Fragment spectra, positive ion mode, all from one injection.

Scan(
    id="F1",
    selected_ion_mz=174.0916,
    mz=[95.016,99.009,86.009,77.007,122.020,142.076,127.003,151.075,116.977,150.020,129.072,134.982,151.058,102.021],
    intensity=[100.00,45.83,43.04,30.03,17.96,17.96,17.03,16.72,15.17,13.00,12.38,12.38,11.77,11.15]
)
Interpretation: Neutral losses: CH3NO to 129.072. No formula scored well. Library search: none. It comes off at 155 s.

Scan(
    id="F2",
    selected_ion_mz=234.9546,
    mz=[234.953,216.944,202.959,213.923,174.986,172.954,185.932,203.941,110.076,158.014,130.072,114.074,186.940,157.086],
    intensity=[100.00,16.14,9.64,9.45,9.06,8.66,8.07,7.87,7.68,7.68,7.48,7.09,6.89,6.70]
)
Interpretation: Neutral losses: H2O to 216.944. No formula scored well. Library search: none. It comes off at 132 s.

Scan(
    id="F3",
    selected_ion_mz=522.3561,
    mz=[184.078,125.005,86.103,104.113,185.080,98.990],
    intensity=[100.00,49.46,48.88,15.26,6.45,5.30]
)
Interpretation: Ion formula C26H53NO7P+; adduct and structure open. Much of the strong signal is not assigned to this ion. It comes off at 181 s.

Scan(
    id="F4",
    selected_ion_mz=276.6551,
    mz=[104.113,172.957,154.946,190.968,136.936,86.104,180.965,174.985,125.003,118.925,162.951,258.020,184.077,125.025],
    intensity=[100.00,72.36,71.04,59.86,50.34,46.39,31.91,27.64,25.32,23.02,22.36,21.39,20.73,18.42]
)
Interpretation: Reads as inorganic or metal-containing ion. A better scan would help confirm this. It comes off at 177 s.

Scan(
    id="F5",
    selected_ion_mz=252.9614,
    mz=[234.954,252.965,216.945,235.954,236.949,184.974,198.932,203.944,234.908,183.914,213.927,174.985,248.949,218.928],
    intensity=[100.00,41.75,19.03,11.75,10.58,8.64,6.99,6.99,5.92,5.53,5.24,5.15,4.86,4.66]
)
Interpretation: Reads as inorganic or metal-containing ion. It comes off at 131 s.

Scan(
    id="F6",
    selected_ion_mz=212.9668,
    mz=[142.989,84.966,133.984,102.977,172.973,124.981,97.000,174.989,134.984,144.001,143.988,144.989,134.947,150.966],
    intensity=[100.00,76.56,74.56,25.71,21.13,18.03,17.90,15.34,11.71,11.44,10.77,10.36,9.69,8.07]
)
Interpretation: Reads as inorganic or metal-containing ion. It comes off at 127 s.

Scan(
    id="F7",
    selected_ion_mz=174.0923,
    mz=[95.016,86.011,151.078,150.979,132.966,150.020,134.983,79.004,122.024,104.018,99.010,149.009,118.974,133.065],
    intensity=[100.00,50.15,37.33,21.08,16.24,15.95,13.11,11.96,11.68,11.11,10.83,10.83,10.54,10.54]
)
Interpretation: No formula scored well. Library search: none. It comes off at 160 s.

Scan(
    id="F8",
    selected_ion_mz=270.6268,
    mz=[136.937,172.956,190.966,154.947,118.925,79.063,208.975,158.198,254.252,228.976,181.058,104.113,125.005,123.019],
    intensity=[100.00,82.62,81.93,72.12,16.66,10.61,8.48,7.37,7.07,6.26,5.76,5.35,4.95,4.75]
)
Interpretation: Reads as inorganic or metal-containing ion. It comes off at 174 s.

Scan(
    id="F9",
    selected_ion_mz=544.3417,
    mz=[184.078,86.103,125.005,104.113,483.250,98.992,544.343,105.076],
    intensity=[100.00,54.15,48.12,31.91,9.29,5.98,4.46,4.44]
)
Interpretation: C28H51NO7P+; most likely C28H50NO7P as [M+H]+. No structure assigned. Much of the strong signal is not assigned to this ion. It comes off at 176 s.

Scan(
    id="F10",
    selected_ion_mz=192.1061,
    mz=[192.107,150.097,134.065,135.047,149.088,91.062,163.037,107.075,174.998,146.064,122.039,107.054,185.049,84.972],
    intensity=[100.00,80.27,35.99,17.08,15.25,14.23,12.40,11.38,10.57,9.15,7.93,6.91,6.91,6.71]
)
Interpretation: Neutral losses: C2H2O to 150.097, C2H6O to 146.064. No formula scored well. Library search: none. It comes off at 143 s.

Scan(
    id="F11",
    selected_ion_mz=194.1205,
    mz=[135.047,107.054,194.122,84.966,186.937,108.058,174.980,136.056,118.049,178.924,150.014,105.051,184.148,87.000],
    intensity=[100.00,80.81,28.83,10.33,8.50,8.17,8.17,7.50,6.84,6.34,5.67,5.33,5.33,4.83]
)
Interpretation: Neutral losses: C3H9N to 135.047. No formula scored well. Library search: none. It comes off at 131 s.

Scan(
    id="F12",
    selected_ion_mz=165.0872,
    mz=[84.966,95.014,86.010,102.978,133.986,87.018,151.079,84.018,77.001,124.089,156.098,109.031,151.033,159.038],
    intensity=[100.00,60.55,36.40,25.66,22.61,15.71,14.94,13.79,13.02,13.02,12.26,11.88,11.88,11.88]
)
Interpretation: No formula scored well. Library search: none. It comes off at 154 s.

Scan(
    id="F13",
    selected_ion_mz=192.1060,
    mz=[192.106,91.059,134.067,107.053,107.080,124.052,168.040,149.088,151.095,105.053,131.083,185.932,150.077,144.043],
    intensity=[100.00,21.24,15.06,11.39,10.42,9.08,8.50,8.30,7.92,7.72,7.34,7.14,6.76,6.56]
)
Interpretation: No formula scored well. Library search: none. It comes off at 144 s.

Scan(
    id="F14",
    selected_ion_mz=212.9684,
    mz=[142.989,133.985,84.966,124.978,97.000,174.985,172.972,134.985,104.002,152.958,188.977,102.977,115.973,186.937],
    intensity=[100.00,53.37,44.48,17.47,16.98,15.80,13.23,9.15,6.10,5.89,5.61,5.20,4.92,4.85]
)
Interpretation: Reads as inorganic or metal-containing ion. It comes off at 129 s.

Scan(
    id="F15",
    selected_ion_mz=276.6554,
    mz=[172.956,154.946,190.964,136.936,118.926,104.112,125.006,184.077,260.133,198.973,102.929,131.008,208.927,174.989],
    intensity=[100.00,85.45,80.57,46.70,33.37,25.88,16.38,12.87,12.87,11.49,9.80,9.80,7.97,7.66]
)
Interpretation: Reads as inorganic or metal-containing ion. It comes off at 181 s.

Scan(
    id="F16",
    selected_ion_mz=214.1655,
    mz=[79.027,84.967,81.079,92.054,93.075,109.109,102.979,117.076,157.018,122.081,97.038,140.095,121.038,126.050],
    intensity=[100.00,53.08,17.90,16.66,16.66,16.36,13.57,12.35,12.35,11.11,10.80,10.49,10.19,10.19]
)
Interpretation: No formula scored well. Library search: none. It comes off at 152 s.

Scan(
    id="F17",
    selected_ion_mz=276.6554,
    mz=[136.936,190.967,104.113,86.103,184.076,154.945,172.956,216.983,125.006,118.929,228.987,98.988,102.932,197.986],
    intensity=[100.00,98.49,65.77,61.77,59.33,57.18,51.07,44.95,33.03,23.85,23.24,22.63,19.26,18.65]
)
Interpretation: Reads as inorganic or metal-containing ion. A better scan would help confirm this. It comes off at 179 s.

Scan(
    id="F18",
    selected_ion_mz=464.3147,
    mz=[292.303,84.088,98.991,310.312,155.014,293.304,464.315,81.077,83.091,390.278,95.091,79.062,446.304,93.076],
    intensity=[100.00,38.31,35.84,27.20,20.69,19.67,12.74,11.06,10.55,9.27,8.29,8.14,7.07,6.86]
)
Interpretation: Likely the lipid LPE O-18:2 (C23H46NO6P, [M+H]+). It comes off at 185 s.

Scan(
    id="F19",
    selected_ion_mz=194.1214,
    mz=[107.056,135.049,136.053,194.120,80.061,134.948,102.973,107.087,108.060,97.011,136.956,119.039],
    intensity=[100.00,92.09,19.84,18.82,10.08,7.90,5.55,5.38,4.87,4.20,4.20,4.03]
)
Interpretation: Neutral losses: C3H9N to 135.049. No formula scored well. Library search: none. It comes off at 133 s.

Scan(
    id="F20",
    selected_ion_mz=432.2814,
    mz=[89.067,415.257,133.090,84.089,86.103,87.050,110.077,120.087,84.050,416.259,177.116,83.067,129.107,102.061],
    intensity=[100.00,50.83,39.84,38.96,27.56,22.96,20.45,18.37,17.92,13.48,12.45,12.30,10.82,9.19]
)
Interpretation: Ion formula probably C18H42NO10+. This spectrum alone may not be enough to confirm it. It comes off at 138 s.

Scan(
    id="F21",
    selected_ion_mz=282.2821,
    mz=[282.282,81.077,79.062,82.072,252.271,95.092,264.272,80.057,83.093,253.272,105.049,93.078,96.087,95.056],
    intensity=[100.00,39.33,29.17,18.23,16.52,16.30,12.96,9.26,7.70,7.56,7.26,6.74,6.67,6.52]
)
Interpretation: Neutral losses: H2O to 264.272, CH2O to 252.271. No formula scored well. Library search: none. It comes off at 166 s.

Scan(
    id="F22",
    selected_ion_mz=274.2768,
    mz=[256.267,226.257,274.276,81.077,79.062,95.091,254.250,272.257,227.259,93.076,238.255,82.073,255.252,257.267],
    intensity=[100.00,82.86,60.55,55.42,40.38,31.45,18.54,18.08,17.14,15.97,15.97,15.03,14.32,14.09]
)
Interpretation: Neutral losses: H2O to 256.267. No formula scored well. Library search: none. It comes off at 160 s.

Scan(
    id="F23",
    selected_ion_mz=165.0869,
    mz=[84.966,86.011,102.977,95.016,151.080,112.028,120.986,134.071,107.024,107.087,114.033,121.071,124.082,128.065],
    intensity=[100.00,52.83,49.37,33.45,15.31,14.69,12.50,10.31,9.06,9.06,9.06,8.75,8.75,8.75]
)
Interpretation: No formula scored well. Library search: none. It comes off at 152 s.

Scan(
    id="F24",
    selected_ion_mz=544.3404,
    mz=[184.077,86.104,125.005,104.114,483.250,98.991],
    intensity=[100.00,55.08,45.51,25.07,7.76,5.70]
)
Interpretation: C28H51NO7P+; most likely C28H50NO7P as [M+H]+. No structure assigned. Much of the strong signal is not assigned to this ion. It comes off at 178 s.

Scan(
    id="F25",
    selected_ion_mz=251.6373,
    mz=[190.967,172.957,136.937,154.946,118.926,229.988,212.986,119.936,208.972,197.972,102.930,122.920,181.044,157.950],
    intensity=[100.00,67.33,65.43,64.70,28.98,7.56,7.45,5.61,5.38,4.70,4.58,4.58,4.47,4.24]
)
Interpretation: Reads as inorganic or metal-containing ion. It comes off at 187 s.

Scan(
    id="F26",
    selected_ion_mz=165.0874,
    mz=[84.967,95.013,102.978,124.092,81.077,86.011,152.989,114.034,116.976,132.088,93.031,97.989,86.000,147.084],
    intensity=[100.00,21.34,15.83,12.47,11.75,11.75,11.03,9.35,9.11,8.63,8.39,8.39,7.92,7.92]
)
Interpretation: No formula scored well. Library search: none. It comes off at 153 s.

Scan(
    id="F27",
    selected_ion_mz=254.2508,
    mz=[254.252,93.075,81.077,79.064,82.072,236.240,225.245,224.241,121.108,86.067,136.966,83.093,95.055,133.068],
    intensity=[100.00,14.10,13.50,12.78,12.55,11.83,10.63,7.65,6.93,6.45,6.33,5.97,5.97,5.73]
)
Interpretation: Neutral losses: H2O to 236.240, CH2O to 224.241. No formula scored well. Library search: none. It comes off at 157 s.

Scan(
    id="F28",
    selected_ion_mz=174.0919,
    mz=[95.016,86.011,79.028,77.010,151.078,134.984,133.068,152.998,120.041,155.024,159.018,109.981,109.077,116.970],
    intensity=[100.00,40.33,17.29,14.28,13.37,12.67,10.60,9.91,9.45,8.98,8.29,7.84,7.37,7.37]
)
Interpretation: No formula scored well. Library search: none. It comes off at 162 s.

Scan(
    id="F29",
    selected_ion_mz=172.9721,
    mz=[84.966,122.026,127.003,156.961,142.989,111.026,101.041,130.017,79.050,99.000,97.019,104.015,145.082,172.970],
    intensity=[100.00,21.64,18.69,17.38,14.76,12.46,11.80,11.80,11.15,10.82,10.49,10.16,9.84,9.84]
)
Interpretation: Reads as inorganic or metal-containing ion. A better scan would help confirm this. It comes off at 135 s.

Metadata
Source: Mus musculus
Acquired on: impact
Preparation in this study: Tissue homogenized in 50% methanol (aqueous) then 3:1 dichloromethane:methanol (organic); UHPLC C8 column, water/acetonitrile with 0.1% formic acid; Bruker Maxis Impact HD QTOF, positive mode, data-dependent MS/MS.
Time: 8 weeks post-infection
Material: ear tissue, lesion-adjacent edge or matched edge
Extract: organic (dichloromethane:methanol 3:1)
Treatment: uninfected control
Study: Leishmania major ear infection Apr 2017
Keywords: cutaneous leishmaniasis, ear
MassIVE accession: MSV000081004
